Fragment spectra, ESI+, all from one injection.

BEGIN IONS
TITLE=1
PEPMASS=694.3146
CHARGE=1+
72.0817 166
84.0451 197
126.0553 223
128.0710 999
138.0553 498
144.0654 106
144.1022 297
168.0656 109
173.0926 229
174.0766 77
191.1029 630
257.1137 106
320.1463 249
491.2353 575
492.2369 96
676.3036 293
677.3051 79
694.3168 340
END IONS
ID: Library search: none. No confident formula. Precursor loses C8H13NO5 to 491.2353. Fragments with one fitting formula: 174.0766 C7H12NO4+, 173.0926 C7H13N2O3+, 144.1022 C7H14NO2+, 138.0553 C7H8NO2+, 128.0710 C6H10NO2+, 126.0553 C6H8NO2+, 84.0451 C4H6NO+. Retention time: 3.9 min.

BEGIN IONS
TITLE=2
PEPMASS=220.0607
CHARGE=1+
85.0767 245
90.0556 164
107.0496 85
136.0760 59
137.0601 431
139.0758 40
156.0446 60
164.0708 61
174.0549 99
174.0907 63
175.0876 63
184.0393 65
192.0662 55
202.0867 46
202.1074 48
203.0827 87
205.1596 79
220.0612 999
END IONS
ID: Likely formula C11H9NO4 ([M+H]+, ion C11H10NO4+). Confidence 0.83. Retention time: 3.9 min.
Assigned peaks: 220.0612 = C11H10NO4+ (precursor) | 192.0662 = C10H10NO3+ (loss of CO) | 184.0393 = C11H6NO2+ (loss of 2 H2O) | 174.0549 = C10H8NO2+ (loss of CH2O2) | 164.0708 = C9H10NO2+ (loss of C2O2) | 156.0446 = C10H6NO+ (loss of CH2O2 + H2O) | 137.0601 = C8H9O2+ (loss of C3HNO2) | 136.0760 = C8H10NO+ (loss of C3O3) | 107.0496 = C7H7O+

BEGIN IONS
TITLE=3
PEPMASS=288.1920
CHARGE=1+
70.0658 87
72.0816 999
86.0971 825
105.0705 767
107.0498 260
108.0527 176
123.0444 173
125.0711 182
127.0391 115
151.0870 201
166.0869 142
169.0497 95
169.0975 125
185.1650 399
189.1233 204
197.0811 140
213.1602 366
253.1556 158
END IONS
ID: Likely formula C13H25N3O4 ([M+H]+, ion C13H26N3O4+). Confidence 0.84. Retention time: 3.9 min.
Chance of each structure for C13H25N3O4 [M+H]+: Val-Ile-Gly, CCC(C)C(NC(=O)C(N)C(C)C)C(=O)NCC(=O)O, p=29% | Val-Leu-Gly, CC(C)CC(NC(=O)C(N)C(C)C)C(=O)NCC(=O)O, p=10% | Val-Gly-Ile, CCC(C)C(NC(=O)CNC(=O)C(N)C(C)C)C(=O)O, p=9% | Ile-Val-Gly, CCC(C)C(N)C(=O)NC(C(=O)NCC(=O)O)C(C)C, p=7% | something else, p=45%
Assigned peaks: 253.1556 = C13H21N2O3+ (loss of H2O + NH3) | 213.1602 = C11H21N2O2+ (loss of C2H5NO2) | 189.1233 = C8H17N2O3+ (loss of C5H9NO) | 185.1650 = C10H21N2O+ | 169.0975 = C8H13N2O2+ | 151.0870 = C8H11N2O+ | 127.0391 = C6H7O3+ | 125.0711 = C6H9N2O+ | 123.0444 = C7H7O2+ | 107.0498 = C7H7O+ | 105.0705 = C8H9+ | 86.0971 = C5H12N+ | 72.0816 = C4H10N+ | 70.0658 = C4H8N+

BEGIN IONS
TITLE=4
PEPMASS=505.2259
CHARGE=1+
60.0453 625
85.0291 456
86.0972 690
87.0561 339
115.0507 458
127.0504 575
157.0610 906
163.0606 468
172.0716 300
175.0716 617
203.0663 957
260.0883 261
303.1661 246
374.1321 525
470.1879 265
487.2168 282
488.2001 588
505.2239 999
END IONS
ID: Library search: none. No confident formula. Precursor loses NH3 to 488.2001, H2O to 487.2168. Fragments with one fitting formula: 163.0606 C6H11O5+, 157.0610 C6H9N2O3+, 127.0504 C5H7N2O2+, 115.0507 C4H7N2O2+, 87.0561 C3H7N2O+, 86.0972 C5H12N+, 85.0291 C4H5O2+. Retention time: 3.9 min.

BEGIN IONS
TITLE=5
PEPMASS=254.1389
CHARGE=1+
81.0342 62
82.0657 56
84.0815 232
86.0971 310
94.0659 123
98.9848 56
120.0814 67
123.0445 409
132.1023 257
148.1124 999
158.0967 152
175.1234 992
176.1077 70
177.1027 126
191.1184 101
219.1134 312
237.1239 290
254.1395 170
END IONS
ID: Best ion formula, uncertain: C13H20NO4+. Confidence 0.60. Retention time: 3.9 min.
Assigned peaks: 254.1395 = C13H20NO4+ (precursor) | 176.1077 = C11H14NO+ (loss of C2H6O3) | 158.0967 = C11H12N+ (loss of C2H8O4) | 148.1124 = C10H14N+ | 132.1023 = C6H14NO2+ | 123.0445 = C7H7O2+ | 120.0814 = C8H10N+ | 94.0659 = C6H8N+ | 86.0971 = C5H12N+ | 84.0815 = C5H10N+ | 82.0657 = C5H8N+ | 81.0342 = C5H5O+

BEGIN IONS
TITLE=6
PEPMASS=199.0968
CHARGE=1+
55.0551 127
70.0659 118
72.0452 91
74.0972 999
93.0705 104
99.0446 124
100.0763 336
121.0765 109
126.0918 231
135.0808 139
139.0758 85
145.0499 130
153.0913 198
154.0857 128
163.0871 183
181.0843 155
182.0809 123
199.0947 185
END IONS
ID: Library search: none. No confident formula. Precursor loses CH2O2 to 153.0913, CH2O2 + H2O to 135.0808. Fragments with one fitting formula: 145.0499 C6H9O4+, 135.0808 C9H11O+, 126.0918 C7H12NO+, 121.0765 C7H9N2+, 99.0446 C5H7O2+, 93.0705 C7H9+, 70.0659 C4H8N+. Retention time: 4.0 min.

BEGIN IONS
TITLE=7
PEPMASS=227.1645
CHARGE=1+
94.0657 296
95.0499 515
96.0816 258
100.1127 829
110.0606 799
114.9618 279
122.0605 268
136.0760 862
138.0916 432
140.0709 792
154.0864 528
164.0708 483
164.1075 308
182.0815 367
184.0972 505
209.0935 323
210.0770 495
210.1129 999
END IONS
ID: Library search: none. No confident formula. Fragments with one fitting formula: 95.0499 C6H7O+. Retention time: 4.0 min.

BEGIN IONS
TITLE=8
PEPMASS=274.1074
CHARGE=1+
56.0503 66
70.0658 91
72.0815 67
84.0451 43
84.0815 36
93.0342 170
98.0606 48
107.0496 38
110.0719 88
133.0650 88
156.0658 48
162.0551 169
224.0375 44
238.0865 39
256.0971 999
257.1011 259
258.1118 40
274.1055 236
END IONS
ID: Best ion formula, uncertain: C15H16NO4+. Confidence 0.77. Retention time: 4.1 min.
Assigned peaks: 274.1055 = C15H16NO4+ (precursor) | 256.0971 = C15H14NO3+ (loss of H2O) | 162.0551 = C9H8NO2+ | 156.0658 = C7H10NO3+ | 133.0650 = C9H9O+ | 98.0606 = C5H8NO+ | 93.0342 = C6H5O+ | 84.0451 = C4H6NO+ | 72.0815 = C4H10N+ | 70.0658 = C4H8N+ | 56.0503 = C3H6N+

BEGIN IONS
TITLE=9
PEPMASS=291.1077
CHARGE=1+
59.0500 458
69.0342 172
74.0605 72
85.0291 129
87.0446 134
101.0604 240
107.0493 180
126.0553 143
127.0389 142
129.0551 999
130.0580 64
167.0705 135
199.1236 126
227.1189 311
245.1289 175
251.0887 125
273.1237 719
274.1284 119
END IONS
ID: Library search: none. No confident formula. Precursor loses C6H10O5 to 129.0551. Fragments with one fitting formula: 129.0551 C6H9O3+, 126.0553 C6H8NO2+, 107.0493 C7H7O+, 101.0604 C5H9O2+, 87.0446 C4H7O2+, 85.0291 C4H5O2+, 74.0605 C3H8NO+, 69.0342 C4H5O+. Retention time: 4.1 min.

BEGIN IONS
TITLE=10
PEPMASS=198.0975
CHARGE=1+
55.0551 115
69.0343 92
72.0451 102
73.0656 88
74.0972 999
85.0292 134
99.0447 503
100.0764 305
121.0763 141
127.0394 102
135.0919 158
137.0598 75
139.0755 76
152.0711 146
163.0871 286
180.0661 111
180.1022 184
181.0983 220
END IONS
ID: Best ion formula, uncertain: C6H16NO6+. Confidence 0.78. Retention time: 4.2 min.
Assigned peaks: 127.0394 = C6H7O3+ (loss of H9NO3) | 99.0447 = C5H7O2+ (loss of CH9NO4) | 85.0292 = C4H5O2+ | 73.0656 = C4H9O+ | 69.0343 = C4H5O+ | 55.0551 = C4H7+

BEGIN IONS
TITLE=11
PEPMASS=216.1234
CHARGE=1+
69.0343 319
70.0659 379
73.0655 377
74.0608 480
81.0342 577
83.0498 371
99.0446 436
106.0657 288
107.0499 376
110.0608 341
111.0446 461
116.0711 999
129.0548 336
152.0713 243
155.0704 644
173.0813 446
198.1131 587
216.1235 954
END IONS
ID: Likely formula C10H17NO4 ([M+H]+, ion C10H18NO4+). Confidence 0.85. Retention time: 4.2 min.
Assigned peaks: 216.1235 = C10H18NO4+ (precursor) | 198.1131 = C10H16NO3+ (loss of H2O) | 173.0813 = C8H13O4+ (loss of C2H5N) | 155.0704 = C8H11O3+ (loss of C2H7NO) | 152.0713 = C8H10NO2+ (loss of C2H8O2) | 129.0548 = C6H9O3+ (loss of C4H9NO) | 116.0711 = C5H10NO2+ | 111.0446 = C6H7O2+ | 110.0608 = C6H8NO+ | 107.0499 = C7H7O+ | 106.0657 = C7H8N+ | 99.0446 = C5H7O2+ | 83.0498 = C5H7O+ | 81.0342 = C5H5O+ | 74.0608 = C3H8NO+ | 73.0655 = C4H9O+ | 70.0659 = C4H8N+ | 69.0343 = C4H5O+

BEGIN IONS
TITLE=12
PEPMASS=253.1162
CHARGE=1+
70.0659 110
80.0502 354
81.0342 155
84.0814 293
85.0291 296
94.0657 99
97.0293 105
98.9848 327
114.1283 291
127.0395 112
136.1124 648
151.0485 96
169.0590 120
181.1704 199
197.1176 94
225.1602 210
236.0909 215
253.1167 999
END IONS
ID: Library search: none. Ranked ion formulas (unconfirmed): C10H18N2NaO4+, score 0.60. Top candidate: [M+Na]+ of C10H18N2O4. If C10H18N2NaO4+: peaks explained: 236.0909 C10H15NNaO4+, 169.0590 C5H10N2NaO3+, 151.0485 C5H8N2NaO2+, 136.1124 C9H14N+, 127.0395 C6H7O3+, 114.1283 C7H16N+, 97.0293 C5H5O2+, 94.0657 C6H8N+, 85.0291 C4H5O2+, 84.0814 C5H10N+, 81.0342 C5H5O+, 80.0502 C5H6N+, 70.0659 C4H8N+. Precursor loses NH3 to 236.0909. Retention time: 4.2 min.

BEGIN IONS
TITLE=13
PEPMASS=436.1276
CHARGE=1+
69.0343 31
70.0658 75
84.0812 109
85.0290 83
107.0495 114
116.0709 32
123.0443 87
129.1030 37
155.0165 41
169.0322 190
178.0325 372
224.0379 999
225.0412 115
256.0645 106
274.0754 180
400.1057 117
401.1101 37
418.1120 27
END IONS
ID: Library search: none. No confident formula. Precursor loses C6H10O5 to 274.0754, C6H12O6 to 256.0645. Fragments with one fitting formula: 123.0443 C7H7O2+, 107.0495 C7H7O+, 85.0290 C4H5O2+, 84.0812 C5H10N+, 70.0658 C4H8N+. Retention time: 4.2 min.

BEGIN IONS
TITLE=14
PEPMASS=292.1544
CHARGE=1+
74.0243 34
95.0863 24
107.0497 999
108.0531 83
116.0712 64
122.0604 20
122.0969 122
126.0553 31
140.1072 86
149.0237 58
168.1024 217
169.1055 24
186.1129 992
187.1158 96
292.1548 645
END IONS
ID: Likely formula C16H21NO4 ([M+H]+, ion C16H22NO4+). Likely class: Carboxylic acids and derivatives. Confidence 0.82. Retention time: 4.3 min.
Assigned peaks: 292.1548 = C16H22NO4+ (precursor) | 186.1129 = C9H16NO3+ | 168.1024 = C9H14NO2+ | 149.0237 = C8H5O3+ | 140.1072 = C8H14NO+ | 122.0969 = C8H12N+ | 116.0712 = C5H10NO2+ | 107.0497 = C7H7O+

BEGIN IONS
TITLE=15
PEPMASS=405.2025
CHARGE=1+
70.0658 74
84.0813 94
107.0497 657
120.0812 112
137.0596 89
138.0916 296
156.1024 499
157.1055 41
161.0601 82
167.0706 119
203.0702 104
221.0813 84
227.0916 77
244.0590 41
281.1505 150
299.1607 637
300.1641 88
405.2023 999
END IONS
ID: Best ion formula, uncertain: C21H29N2O6+. The call may need more than this one scan. Confidence 0.54. Retention time: 4.4 min.
Assigned peaks: 405.2023 = C21H29N2O6+ (precursor) | 299.1607 = C14H23N2O5+ | 281.1505 = C14H21N2O4+ | 227.0916 = C11H15O5+ | 221.0813 = C12H13O4+ | 203.0702 = C12H11O3+ | 167.0706 = C9H11O3+ | 161.0601 = C10H9O2+ | 156.1024 = C8H14NO2+ | 138.0916 = C8H12NO+ | 137.0596 = C8H9O2+ | 120.0812 = C8H10N+ | 107.0497 = C7H7O+ | 84.0813 = C5H10N+ | 70.0658 = C4H8N+

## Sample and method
Organism: Cyrtopodium glutiniferum
Mass spectrometer: Q Exactive Plus
Preparation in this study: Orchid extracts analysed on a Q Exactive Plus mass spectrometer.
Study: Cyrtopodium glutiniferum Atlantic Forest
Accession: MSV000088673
